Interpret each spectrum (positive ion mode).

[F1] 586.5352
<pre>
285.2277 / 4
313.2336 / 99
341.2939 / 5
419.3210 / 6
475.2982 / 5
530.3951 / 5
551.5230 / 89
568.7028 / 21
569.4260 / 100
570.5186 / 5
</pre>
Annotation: Ion formula probably C35H72NO5+. A better scan would help confirm this. Some main peaks are unassigned, so the spectrum may be mixed. It comes off at 53.6 min.

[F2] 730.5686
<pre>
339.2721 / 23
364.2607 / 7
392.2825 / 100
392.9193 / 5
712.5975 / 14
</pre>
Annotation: Ion formula C41H81NO7P+; adduct and structure open. It comes off at 53.8 min.

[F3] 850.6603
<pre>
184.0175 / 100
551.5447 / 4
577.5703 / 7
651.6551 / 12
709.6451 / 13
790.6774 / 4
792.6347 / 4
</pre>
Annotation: Ion formula probably C50H93NO7P+. A better scan would help confirm this. It comes off at 54.0 min.

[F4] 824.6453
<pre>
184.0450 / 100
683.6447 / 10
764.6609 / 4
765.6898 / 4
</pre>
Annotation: Ion formula probably C48H91NO7P+. A better scan would help confirm this. It comes off at 53.9 min.

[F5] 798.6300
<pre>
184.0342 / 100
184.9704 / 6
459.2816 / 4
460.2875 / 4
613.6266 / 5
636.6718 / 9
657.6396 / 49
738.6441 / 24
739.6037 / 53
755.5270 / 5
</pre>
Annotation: Ion formula probably C46H89NO7P+. A better scan would help confirm this. It comes off at 53.8 min.

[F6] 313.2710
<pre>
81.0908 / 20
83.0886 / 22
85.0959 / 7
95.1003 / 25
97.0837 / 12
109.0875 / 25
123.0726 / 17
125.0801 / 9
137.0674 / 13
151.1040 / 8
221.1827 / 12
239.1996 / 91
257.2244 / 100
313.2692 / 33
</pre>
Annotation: Ion formula C19H37O3+; adduct and structure open. It comes off at 53.6 min.

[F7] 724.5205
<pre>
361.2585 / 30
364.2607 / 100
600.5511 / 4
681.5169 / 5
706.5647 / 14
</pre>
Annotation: Ion formula probably C41H75NO7P+. Likely class: Glycerophospholipids. It comes off at 54.0 min.
Assigned peaks: 681.5169 C40H74O6P+ loss of HNCO; 364.2607 C25H34NO+; 361.2585 C22H35NO3+•

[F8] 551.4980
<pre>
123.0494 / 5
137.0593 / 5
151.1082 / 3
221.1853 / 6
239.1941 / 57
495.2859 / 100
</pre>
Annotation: Ion formula C35H67O4+; adduct and structure open. A better scan would help confirm this. It comes off at 53.6 min.

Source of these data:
Source: Homo sapiens
Mass spectrometer: LTQ Orbitrap Velos
Preparation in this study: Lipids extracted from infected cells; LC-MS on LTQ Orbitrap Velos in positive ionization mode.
Run details: treatment: icSARS-CoV infection; method: lipidomics, positive ionization, LTQ Orbitrap Velos; strain: 2B4; time: 36 h post-infection; dose: MOI 5; material: cells
Title: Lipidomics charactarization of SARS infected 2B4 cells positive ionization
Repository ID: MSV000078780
